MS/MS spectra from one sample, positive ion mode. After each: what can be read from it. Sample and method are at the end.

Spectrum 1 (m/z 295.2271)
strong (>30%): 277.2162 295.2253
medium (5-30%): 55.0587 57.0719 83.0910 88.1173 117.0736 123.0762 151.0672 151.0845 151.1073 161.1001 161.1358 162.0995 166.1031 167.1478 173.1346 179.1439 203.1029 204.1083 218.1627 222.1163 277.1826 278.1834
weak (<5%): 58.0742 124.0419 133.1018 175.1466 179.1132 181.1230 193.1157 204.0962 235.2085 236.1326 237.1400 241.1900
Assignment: Mass differences fit H2O to 277.2162. Fragments with one fitting formula: 133.1018 C10H13+. Elutes at 8.4 min.

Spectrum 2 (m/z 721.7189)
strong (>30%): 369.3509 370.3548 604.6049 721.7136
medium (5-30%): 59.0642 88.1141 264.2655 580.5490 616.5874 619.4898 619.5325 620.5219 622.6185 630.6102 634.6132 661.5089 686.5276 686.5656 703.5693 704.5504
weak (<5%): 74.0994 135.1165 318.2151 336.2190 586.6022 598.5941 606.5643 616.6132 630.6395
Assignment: Tentative formulas, best first: C46H93N2O3+, score 0.16. Fragments with one fitting formula: 135.1165 C10H15+. Elutes at 8.3 min.

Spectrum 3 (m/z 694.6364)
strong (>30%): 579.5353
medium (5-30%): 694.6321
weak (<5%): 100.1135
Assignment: Best ion formula, uncertain: C43H84NO5+. (p = 0.70). Elutes at 8.0 min.

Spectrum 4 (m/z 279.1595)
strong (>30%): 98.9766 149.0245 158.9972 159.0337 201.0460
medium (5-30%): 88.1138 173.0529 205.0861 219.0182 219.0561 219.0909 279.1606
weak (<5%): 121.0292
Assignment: Likely calcium adduct ion: CaC10H27N2O4+. (p = 0.73). Elutes at 8.3 min.

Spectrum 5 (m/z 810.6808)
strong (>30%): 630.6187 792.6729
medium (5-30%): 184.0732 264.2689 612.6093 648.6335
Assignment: A weak lead: HexCer 42:2;O2, C48H91NO8, [M+H]+. (p = 0.55). Elutes at 7.9 min.

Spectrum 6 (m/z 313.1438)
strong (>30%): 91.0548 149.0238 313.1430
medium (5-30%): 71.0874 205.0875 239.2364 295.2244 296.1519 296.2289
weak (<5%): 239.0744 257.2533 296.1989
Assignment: Tentative formulas, best first: C19H21O4+, score 0.75. Top candidate: [M+H]+ of C19H20O4. Fragments with one fitting formula: 91.0548 C7H7+. Elutes at 8.0 min.

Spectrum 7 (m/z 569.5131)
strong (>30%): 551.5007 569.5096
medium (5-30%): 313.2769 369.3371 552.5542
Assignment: Ion formula C35H69O5+; adduct and structure open. This ion alone may not settle the call. Elutes at 7.9 min.

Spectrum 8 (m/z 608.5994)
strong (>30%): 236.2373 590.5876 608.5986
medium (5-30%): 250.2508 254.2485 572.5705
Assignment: A weak lead: Cer 39:1;O2, C39H77NO3, [M+H]+. (p = 0.62). Elutes at 8.2 min.

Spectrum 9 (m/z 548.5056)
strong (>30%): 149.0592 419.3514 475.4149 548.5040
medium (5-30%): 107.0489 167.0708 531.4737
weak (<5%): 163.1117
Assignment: [M+NH4]+ of C35H62O3; probably Irganox 1076, CCCCCCCCCCCCCCCCCCOC(=O)CCc1cc(C(C)(C)C)c(O)c(C(C)(C)C)c1 or a near isomer. (p = 0.87). Elutes at 8.1 min.
Structure candidates for C35H62O3 [M+NH4]+, most likely first: Irganox 1076, CCCCCCCCCCCCCCCCCCOC(=O)CCc1cc(C(C)(C)C)c(O)c(C(C)(C)C)c1 (0.39); octadecyl 3-(2,3-ditert-butyl-4-hydroxyphenyl)propanoate, CCCCCCCCCCCCCCCCCCOC(=O)CCc1ccc(O)c(C(C)(C)C)c1C(C)(C)C (0.03); not listed (0.58)

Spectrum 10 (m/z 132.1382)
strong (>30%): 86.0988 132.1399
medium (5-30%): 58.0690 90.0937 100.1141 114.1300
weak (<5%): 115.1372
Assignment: Ion formula C7H18NO+; adduct and structure open. A better scan would help confirm this. Some main peaks are unassigned, so the spectrum may be mixed. Elutes at 8.0 min.

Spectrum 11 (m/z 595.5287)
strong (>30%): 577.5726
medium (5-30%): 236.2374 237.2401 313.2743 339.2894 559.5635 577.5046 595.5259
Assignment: Fragments: 339.2894 C21H39O3+, 313.2743 C19H37O3+. Best ion formula, uncertain: C37H71O5+. Some main peaks are unassigned, so the spectrum may be mixed. Elutes at 8.0 min.

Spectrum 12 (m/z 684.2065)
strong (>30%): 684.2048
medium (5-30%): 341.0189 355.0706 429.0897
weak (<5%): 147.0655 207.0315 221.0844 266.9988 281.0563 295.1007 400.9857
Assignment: Likely siloxane background ion. (p = 0.95). Elutes at 8.0 min.

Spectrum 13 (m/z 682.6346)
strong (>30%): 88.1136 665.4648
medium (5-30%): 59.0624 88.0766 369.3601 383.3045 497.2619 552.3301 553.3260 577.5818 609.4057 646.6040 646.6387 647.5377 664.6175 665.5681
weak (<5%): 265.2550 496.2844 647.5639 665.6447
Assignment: Best ion formula, uncertain: C42H84NO5+. A better scan would help confirm this. Elutes at 8.0 min.

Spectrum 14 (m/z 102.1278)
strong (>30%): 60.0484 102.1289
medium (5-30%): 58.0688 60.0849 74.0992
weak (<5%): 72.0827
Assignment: Best ion formula, uncertain: C6H16N+. Elutes at 8.4 min.

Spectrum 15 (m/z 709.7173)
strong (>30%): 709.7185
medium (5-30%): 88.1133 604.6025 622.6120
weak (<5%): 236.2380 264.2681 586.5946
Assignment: Tentative formulas, best first: C45H93N2O3+, score 0.11. Fragments with one fitting formula: 88.1133 C5H14N+. Elutes at 8.4 min.

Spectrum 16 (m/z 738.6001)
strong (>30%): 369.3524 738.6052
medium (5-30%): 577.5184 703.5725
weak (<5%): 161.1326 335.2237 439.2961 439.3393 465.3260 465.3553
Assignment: Tentatively CCCCCC(O)C=CC1C(O)CC(=O)C1CC=CCCCC(=O)OC1CCC2(C)C(=CCC3C2CCC2(C)C(C(C)CCCC(C)C)CCC32)C1 or a related isomer (C47H76O5, [M+NH4]+). (p = 0.51). Elutes at 8.0 min.
Structure candidates for C47H76O5 [M+NH4]+, most likely first: CCCCCC(O)C=CC1C(O)CC(=O)C1CC=CCCCC(=O)OC1CCC2(C)C(=CCC3C2CCC2(C)C(C(C)CCCC(C)C)CCC32)C1 (0.30); not listed (0.70)

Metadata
Run type: pooled QC
Project: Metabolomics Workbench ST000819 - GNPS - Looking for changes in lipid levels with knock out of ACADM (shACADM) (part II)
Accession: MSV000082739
